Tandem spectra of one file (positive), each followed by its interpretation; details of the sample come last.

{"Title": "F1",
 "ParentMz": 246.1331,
 "ms2": {"84.0809": [1000, "C5H10N+"], "200.1270": [942, "C10H18NO3+ (CH2O2 lost)"], "110.0710": 661, "86.0951": 614, "182.1167": [447, "C10H16NO2+ (CH2O2 + H2O lost)"], "87.0308": 408, "84.0451": [354, "C4H6NO+"], "131.0581": 336, "130.0858": [301, "C6H12NO2+"], "129.1029": 282, "146.0258": 208, "127.0868": 185, "99.0422": 180, "120.0811": [173, "C8H10N+"], "88.0382": 158, "98.0951": 134, "99.0959": 126, "190.0753": 122, "115.0833": 121, "153.0655": 120, "86.0597": [108, "C4H8NO+"], "100.0211": 107, "102.0545": [102, "C4H8NO2+"], "159.0951": 102, "93.0683": 99, "124.0399": [98, "C6H6NO2+"], "143.0828": 96, "103.0550": [93, "C8H7+"]}}
Assignment: Best ion formula, uncertain: C11H20NO5+. Class: Carboxylic acids and derivatives. tR 0.9 min.

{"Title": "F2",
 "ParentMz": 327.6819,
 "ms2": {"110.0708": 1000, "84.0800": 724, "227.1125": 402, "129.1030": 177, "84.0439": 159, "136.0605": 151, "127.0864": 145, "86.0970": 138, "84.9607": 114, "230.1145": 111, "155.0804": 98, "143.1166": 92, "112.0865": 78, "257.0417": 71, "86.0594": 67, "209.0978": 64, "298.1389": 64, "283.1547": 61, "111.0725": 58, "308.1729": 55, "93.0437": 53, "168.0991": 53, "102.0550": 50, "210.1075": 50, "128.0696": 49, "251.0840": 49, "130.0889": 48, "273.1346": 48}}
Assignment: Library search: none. No confident formula. By mass alone: 112.0865 C5H10N3+, 110.0708 C5H8N3+, 86.0970 C5H12N+, 86.0594 C4H8NO+, 84.0800 C5H10N+, 84.0439 C4H6NO+. Commonly read as 110.0708 (histidine immonium), 84.0800 (lysine or pipecolate immonium), 84.0439 (glutamate or glutamine fragment), though other structures fit. tR 1.0 min.

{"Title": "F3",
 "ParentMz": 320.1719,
 "ms2": {"261.1228": [1000, "C14H17N2O3+ (CH5N3 lost)"], "320.1718": [446, "C15H22N5O3+ (precursor)"], "233.1276": [393, "C13H17N2O2+ (C2H5N3O lost)"], "199.0529": 342, "86.0958": [250, "C5H12N+"], "110.0702": 220, "136.0770": 179, "98.0609": [171, "C5H8NO+"], "155.0814": [171, "C7H11N2O2+"], "84.9591": 160, "262.1251": 156, "216.1021": [154, "C13H14NO2+"], "84.0433": 147, "107.0482": 132, "188.1064": [106, "C12H14NO+"], "129.1004": 103, "84.0794": 95, "102.0537": 92, "138.0918": [68, "C8H12NO+"], "201.0841": 65, "217.1082": 63, "130.0482": 63, "257.0440": 61, "275.0494": 61, "156.0777": 53, "112.0851": 51, "137.0825": 51, "143.0798": 48}}
Assignment: Best ion formula, uncertain: C15H22N5O3+. tR 1.0 min.
Structure candidates, most likely first: 0.38 N=C(N)NCCCC1NC(=O)C(Cc2ccc(O)cc2)NC1=O as [M+H]+ | 0.06 Kyotorphin, N=C(N)NCCCC(NC(=O)C(N)Cc1ccc(O)cc1)C(=O)O as [M+H-H2O]+ | 0.56 none of these

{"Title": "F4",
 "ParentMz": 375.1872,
 "ms2": {"86.0966": [1000, "C5H12N+"], "201.1212": 598, "129.1010": 587, "84.0441": [513, "C4H6NO+"], "84.0801": [395, "C5H10N+"], "130.0866": [346, "C6H12NO2+"], "245.0750": 336, "262.1024": [319, "C9H16N3O6+"], "185.0551": [278, "C7H9N2O4+"], "183.1171": 270, "102.0575": 239, "130.0491": [239, "C5H8NO3+"], "228.0504": [225, "C9H10NO6+"], "167.0795": 216, "164.0356": 197, "155.0806": [192, "C7H11N2O2+"], "182.0440": [185, "C8H8NO4+"], "244.0905": 178, "231.0982": [172, "C9H15N2O5+"], "110.0707": [169, "C5H8N3+"], "211.1026": [155, "C5H15N4O5+"], "159.0769": [154, "C6H11N2O3+"], "152.0544": 153, "157.0950": 153, "203.0652": [151, "C7H11N2O5+"], "215.1371": 145, "113.0712": [141, "C5H9N2O+"], "87.0558": [127, "C3H7N2O+"]}}
Assignment: Likely formula C15H26N4O7 ([M+H]+, ion C15H27N4O7+). This scan alone may not settle the call. tR 1.0 min.
Structure candidates for C15H26N4O7 [M+H]+, most likely first: 0.07 Leu-Asn-Glu, CC(C)CC(N)C(=O)NC(CC(N)=O)C(=O)NC(CCC(=O)O)C(=O)O | 0.06 Ile-Asn-Glu, CCC(C)C(N)C(=O)NC(CC(N)=O)C(=O)NC(CCC(=O)O)C(=O)O | 0.87 none of these

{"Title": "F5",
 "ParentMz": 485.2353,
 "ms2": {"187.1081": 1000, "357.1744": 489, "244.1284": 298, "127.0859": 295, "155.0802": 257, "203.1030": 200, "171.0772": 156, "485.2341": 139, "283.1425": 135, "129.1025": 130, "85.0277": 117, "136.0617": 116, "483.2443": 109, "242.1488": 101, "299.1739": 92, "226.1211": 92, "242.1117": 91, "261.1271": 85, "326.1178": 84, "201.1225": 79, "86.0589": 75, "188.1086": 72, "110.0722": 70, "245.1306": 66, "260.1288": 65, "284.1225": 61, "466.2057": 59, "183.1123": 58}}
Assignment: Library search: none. No confident formula. By mass alone: 129.1025 C6H13N2O+, 85.0277 C4H5O2+. tR 1.0 min.

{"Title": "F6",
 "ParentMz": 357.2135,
 "ms2": {"183.1126": [1000, "C9H15N2O2+"], "84.0804": [774, "C5H10N+"], "130.0854": [735, "C6H12NO2+"], "357.2154": [636, "C16H29N4O5+ (precursor)"], "152.0561": [615, "C4H10NO5+"], "127.0870": [577, "C6H11N2O+"], "129.1015": [557, "C6H13N2O+"], "147.1123": [434, "C6H15N2O2+"], "187.1063": 394, "155.0820": [271, "C7H11N2O2+"], "203.1017": [258, "C8H15N2O4+"], "110.0712": [252, "C5H8N3+"], "86.0967": [204, "C5H12N+"], "173.0564": [180, "C6H9N2O4+"], "148.1138": 168, "143.0822": [156, "C6H11N2O2+"], "84.0462": 150, "86.0613": 149, "145.0594": 143, "195.0843": 117, "135.0310": [116, "C5H3N4O+"], "156.0784": 112, "102.0561": 111, "244.1364": 111, "171.0745": 109, "203.0602": 109, "194.0962": [105, "C14H12N+"], "235.1140": 105}}
Assignment: Best ion formula, uncertain: C16H29N4O5+. tR 1.0 min.

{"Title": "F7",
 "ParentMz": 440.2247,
 "ms2": {"440.2246": [1000, "C18H30N7O6+ (precursor)"], "255.1456": [760, "C11H19N4O3+"], "158.0931": [334, "C6H12N3O2+"], "112.0856": 147, "175.1215": 131, "312.1606": 126, "84.0433": 114, "86.0959": [107, "C5H12N+"], "87.0558": [104, "C3H7N2O+"], "155.0805": 104, "99.0928": 96, "84.0808": [89, "C5H10N+"], "254.1654": [89, "C16H20N3+"], "260.0906": 88, "97.0273": [82, "C3H3N3O+•"], "213.1277": 81, "129.1047": 79, "110.0688": 78, "323.1362": 75, "112.0522": 74, "140.0820": [73, "C6H10N3O+"], "157.0596": 71, "173.0909": 71, "195.1123": [71, "C10H15N2O2+"], "187.1071": [70, "C8H15N2O3+"], "177.0355": 69, "398.2007": 67, "115.0860": [67, "C5H11N2O+"]}}
Assignment: Likely formula C18H29N7O6 ([M+H]+, ion C18H30N7O6+). This scan alone may not settle the call. tR 1.0 min.
Structure candidates for C18H29N7O6 [M+H]+, most likely first: 0.13 N=C(N)NCCCC(NC(=O)C1CCCN1C(=O)CNC(=O)C1CCC(=O)N1)C(=O)O (in silico) | 0.87 none of these

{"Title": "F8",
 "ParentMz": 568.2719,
 "ms2": {"127.0857": [1000, "C6H11N2O+"], "244.1287": [932, "C10H18N3O4+"], "155.0820": [807, "C7H11N2O2+"], "414.1977": [400, "C17H28N5O7+"], "568.2695": [349, "C24H38N7O9+ (precursor)"], "511.2552": 288, "415.2123": 211, "245.1352": [193, "C8H17N6O3+"], "147.0745": 188, "171.0752": [183, "C5H9N5O2+•"], "301.1493": 161, "143.0798": 147, "268.1273": 135, "286.1386": [124, "C12H20N3O5+"], "234.1195": [120, "C7H16N5O4+"], "254.1689": 102, "325.1510": 99, "115.0869": [97, "C5H11N2O+"], "128.0880": 88, "136.0638": 87, "512.2546": 87, "129.0628": 86, "85.0340": 85, "246.1318": 85, "566.2255": 85, "156.0864": 82, "256.1266": 80, "387.1841": [79, "C11H27N6O9+"]}}
Assignment: Likely formula C24H37N7O9 ([M+H]+, ion C24H38N7O9+). Class: Polypeptides. tR 1.0 min.
Structure candidates for C24H37N7O9 [M+H]+, most likely first: 0.11 NCC(=O)N1CCCC1C(=O)N1CC(O)CC1C(=O)NCC(=O)N1CCCC1C(=O)NC(CCC(N)=O)C(=O)O (in silico) | 0.89 none of these

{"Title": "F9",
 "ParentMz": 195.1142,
 "ms2": {"195.1133": [1000, "C10H15N2O2+ (precursor)"], "125.0719": [909, "C6H9N2O+ (C4H6O lost)"], "135.0442": [905, "C8H7O2+ (C2H8N2 lost)"], "84.0799": [567, "C5H10N+"], "98.0604": [496, "C5H8NO+ (C5H7NO lost)"], "167.1171": [247, "C9H15N2O+ (CO lost)"], "107.0481": 219, "84.0448": [216, "C4H6NO+"], "139.0854": 166, "154.0779": 166, "135.0920": [165, "C8H11N2+ (C2H4O2 lost)"], "122.0938": 158, "114.0547": [122, "C5H8NO2+ (C5H7N lost)"], "129.1006": 108, "109.0718": 92, "96.0847": 85, "193.1242": 82, "152.0083": 80, "81.0303": 71, "160.0802": 71, "136.0450": 68, "155.0801": 67, "140.1071": [66, "C8H14NO+ (C2HNO lost)"], "167.0839": 66, "181.0639": 61, "82.0254": 60, "175.1187": 60, "86.0976": 59}}
Assignment: The ion is C10H15N2O2+. This scan alone may not settle the call. tR 1.0 min.

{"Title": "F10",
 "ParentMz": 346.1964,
 "ms2": {"86.0958": [1000, "C5H12N+"], "148.0605": [360, "C5H10NO4+"], "171.1500": [294, "C9H19N2O+"], "152.0563": [264, "C4H10NO5+"], "84.0441": [255, "C4H6NO+"], "136.0632": [215, "C7H8N2O+•"], "129.1024": [194, "C6H13N2O+"], "187.1437": [178, "C9H19N2O2+"], "217.0828": [166, "C8H13N2O5+"], "110.0706": [151, "C5H8N3+"], "130.0487": 140, "120.0659": [117, "C4H10NO3+"], "216.0953": 115, "173.1273": 112, "235.0896": 112, "200.0524": 111, "197.1277": [109, "C10H17N2O2+"], "171.1121": [107, "C8H15N2O2+"], "143.1183": [104, "C7H15N2O+"], "84.0798": [101, "C5H10N+"], "156.0815": [91, "C11H10N+"], "141.1019": [88, "C7H13N2O+"], "87.0973": 86, "153.0736": 71, "172.0556": 71, "144.0740": 65, "268.0683": 63, "138.0905": [61, "C8H12NO+"]}}
Assignment: Best ion formula, uncertain: C15H28N3O6+. tR 1.0 min.
Structure candidates for C15H27N3O6 [M+H]+, most likely first: 0.11 CCC(NC(=O)C(N)CC(C)C)C(=O)NC(CCC(=O)O)C(=O)O (in silico) | 0.89 none of these

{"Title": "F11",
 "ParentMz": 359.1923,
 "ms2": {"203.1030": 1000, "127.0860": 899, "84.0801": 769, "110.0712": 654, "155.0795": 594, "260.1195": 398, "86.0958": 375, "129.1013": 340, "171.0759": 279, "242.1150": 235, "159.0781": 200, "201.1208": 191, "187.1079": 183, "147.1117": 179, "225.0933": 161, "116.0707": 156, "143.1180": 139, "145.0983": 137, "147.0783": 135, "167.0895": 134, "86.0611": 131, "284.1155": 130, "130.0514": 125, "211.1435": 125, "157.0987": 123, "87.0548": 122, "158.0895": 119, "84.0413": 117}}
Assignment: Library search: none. No confident formula. By mass alone: 171.0759 C7H11N2O3+, 143.1180 C7H15N2O+, 116.0707 C5H10NO2+, 87.0548 C3H7N2O+, 86.0958 C5H12N+, 84.0801 C5H10N+. Commonly read as 86.0958 (leucine or isoleucine immonium), 84.0801 (lysine or pipecolate immonium), though other structures fit. tR 1.0 min.

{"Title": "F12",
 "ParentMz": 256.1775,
 "ms2": {"195.1124": [1000, "C10H15N2O2+ (CH7N3 lost)"], "197.1277": [744, "C10H17N2O2+ (CH5N3 lost)"], "169.1335": [529, "C9H17N2O+ (C2H5N3O lost)"], "98.0597": [282, "C5H8NO+"], "167.1180": [235, "C9H15N2O+ (C2H7N3O lost)"], "125.0705": [170, "C6H9N2O+"], "152.1051": [143, "C7H12N4+•"], "254.1605": 103, "256.1756": [92, "C11H22N5O2+ (precursor)"], "196.1147": 90, "194.1280": [78, "C10H16N3O+ (CH6N2O lost)"], "124.1116": [78, "C8H14N+"], "127.0841": 72, "198.1345": [52, "C8H16N5O+ (C3H6O lost)"], "170.1358": 47, "168.1221": 46, "84.0801": [45, "C5H10N+"], "122.0954": 38, "99.0642": 36, "110.0708": 30, "99.0914": 29, "239.1502": 27, "86.0614": 27, "155.0831": 24, "153.1090": 21}}
Assignment: Best ion formula, uncertain: C11H22N5O2+. tR 1.1 min.
Structure candidates for C11H21N5O2 [M+H]+, most likely first: 0.16 CC(C)C1NC(=O)C(CCCNC(=N)N)NC1=O (in silico) | 0.84 none of these

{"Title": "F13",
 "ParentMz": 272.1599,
 "ms2": {"127.0869": [1000, "C6H11N2O+"], "215.1415": 477, "258.1533": 474, "86.0966": [468, "C5H12N+"], "155.0821": [460, "C7H11N2O2+"], "130.0489": [419, "C5H8NO3+"], "112.0873": [357, "C5H10N3+"], "84.0438": [356, "C4H6NO+"], "84.0805": [300, "C5H10N+"], "110.0706": [242, "C5H8N3+"], "136.0780": 176, "181.0953": 170, "241.1286": 156, "140.0805": 152, "173.0914": [150, "C7H13N2O3+ (C5H9NO lost)"], "158.0921": [146, "C6H12N3O2+"], "270.3163": 140, "157.1049": 133, "98.0592": [125, "C5H8NO+"], "154.0860": [116, "C8H12NO2+"], "130.1049": 115, "174.1354": 115, "115.0864": [103, "C5H11N2O+"], "102.0551": [96, "C4H8NO2+"], "111.0784": 96, "175.1162": 96, "138.0903": 95, "83.0595": [92, "C4H7N2+"]}}
Assignment: Likely formula C12H21N3O4 ([M+H]+, ion C12H22N3O4+). tR 1.1 min.

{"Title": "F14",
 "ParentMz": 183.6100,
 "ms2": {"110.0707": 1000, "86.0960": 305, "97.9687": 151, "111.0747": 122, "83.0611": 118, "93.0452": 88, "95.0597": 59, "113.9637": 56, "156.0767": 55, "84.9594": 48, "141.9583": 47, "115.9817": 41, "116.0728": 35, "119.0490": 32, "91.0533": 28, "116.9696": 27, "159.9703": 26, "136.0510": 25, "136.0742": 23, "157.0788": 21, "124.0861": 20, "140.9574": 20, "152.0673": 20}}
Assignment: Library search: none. No confident formula. tR 1.1 min.

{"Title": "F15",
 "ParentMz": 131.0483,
 "ms2": {"103.0540": [1000, "C8H7+ (CO lost)"], "77.0381": [439, "C6H5+ (C3H2O lost)"], "95.0506": 158, "105.0432": 107, "102.0455": 93, "78.0407": 91, "104.0539": 87, "96.0533": 52, "86.0954": 32, "84.9585": 30, "82.0653": 25, "84.0787": 23, "113.9642": 22, "99.0044": 21, "106.0653": 21}}
Assignment: The ion is C9H7O+. This scan alone may not settle the call. tR 1.1 min.

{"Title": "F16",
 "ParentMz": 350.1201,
 "ms2": {"86.0959": [1000, "C5H12N+"], "120.0800": [835, "C8H10N+"], "350.1195": [807, "C15H21NNaO7+ (precursor)"], "140.0702": [515, "C7H10NO2+"], "188.0690": [296, "C9H11NNaO2+"], "84.0808": [243, "C5H10N+"], "230.0783": [230, "C11H13NNaO3+"], "103.0539": [219, "C8H7+"], "203.1083": 201, "143.0284": 198, "167.0827": 194, "201.0572": 185, "173.1259": 178, "110.0702": 158, "222.0412": 155, "122.0637": 150, "166.0672": 144, "138.0952": 136, "121.0808": 131, "148.0616": 131, "166.0850": 127, "332.1131": 127, "129.1006": 118, "127.0845": 116, "173.0901": 113, "216.0900": 113, "200.0376": 111, "86.0330": 108}}
Assignment: Best ion formula, uncertain: C15H21NNaO7+. This scan alone may not settle the call. tR 1.2 min.

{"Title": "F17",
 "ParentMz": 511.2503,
 "ms2": {"127.0857": [1000, "C6H11N2O+"], "155.0819": [847, "C7H11N2O2+"], "187.1075": [780, "C8H15N2O3+"], "357.1773": [344, "C15H25N4O6+"], "454.2298": [319, "C20H32N5O7+ (C2H3NO lost)"], "511.2561": [208, "C22H35N6O8+ (precursor)"], "166.0855": [175, "C9H12NO2+"], "325.1527": 149, "426.1891": 146, "228.0996": 131, "212.1236": [130, "C6H18N3O5+"], "120.0801": [121, "C8H10N+"], "189.0857": 116, "278.1520": 115, "217.0801": [114, "C6H11N5O4+•"], "156.0787": 109, "188.1079": 106, "358.1833": 106, "369.1145": [106, "C13H17N6O7+"], "425.1975": 104, "244.1308": 103, "297.1603": [101, "C18H21N2O2+"], "250.1147": [99, "C7H16N5O5+"], "164.1059": 92, "171.0774": [90, "C7H11N2O3+"], "209.0939": 87, "240.0541": 86, "300.1125": 85}}
Assignment: Tentatively CC(NC(=O)C1CCCN1C(=O)CNC(=O)C1CC(O)CN1C(=O)C1CCCN1C(=O)CN)C(=O)O or a related isomer (C22H34N6O8, [M+H]+). tR 1.2 min.
Structure candidates for C22H34N6O8 [M+H]+, most likely first: 0.35 CC(NC(=O)C1CCCN1C(=O)CNC(=O)C1CC(O)CN1C(=O)C1CCCN1C(=O)CN)C(=O)O | 0.65 none of these

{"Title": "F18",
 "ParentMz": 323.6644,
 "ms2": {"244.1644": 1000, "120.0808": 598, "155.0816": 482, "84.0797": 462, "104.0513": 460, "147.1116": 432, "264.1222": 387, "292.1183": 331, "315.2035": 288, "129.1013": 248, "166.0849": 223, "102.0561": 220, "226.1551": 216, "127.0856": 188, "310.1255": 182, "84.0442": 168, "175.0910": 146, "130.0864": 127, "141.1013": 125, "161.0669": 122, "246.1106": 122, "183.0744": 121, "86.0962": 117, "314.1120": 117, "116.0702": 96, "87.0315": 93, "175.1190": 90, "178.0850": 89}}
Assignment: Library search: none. No confident formula. By mass alone: 120.0808 C8H10N+, 116.0702 C5H10NO2+, 86.0962 C5H12N+, 84.0442 C4H6NO+. Commonly read as 120.0808 (phenylalanine immonium), 84.0442 (glutamate or glutamine fragment), though other structures fit. tR 1.2 min.

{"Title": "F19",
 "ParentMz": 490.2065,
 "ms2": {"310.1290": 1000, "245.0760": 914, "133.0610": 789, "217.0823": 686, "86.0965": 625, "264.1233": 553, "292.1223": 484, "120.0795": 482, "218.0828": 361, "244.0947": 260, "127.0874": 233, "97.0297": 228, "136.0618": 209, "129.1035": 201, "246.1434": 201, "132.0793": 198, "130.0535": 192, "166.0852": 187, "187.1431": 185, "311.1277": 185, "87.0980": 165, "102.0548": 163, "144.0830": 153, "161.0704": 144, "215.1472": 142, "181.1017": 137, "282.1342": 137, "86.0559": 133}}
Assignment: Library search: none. No confident formula. By mass alone: 127.0874 C6H11N2O+, 102.0548 C4H8NO2+, 86.0965 C5H12N+. Commonly read as 86.0965 (leucine or isoleucine immonium), though other structures fit. tR 1.2 min.

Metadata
Species: Gardnerella vaginalis
Mass spectrometer: maXis
Extract: methanol
Strain: Gardnerella vaginalis JCP8108
Material: bacterial culture
Time: 72 h anaerobic incubation
Method: polar C18 reverse phase, positive ESI, maXis Q-ToF
Medium: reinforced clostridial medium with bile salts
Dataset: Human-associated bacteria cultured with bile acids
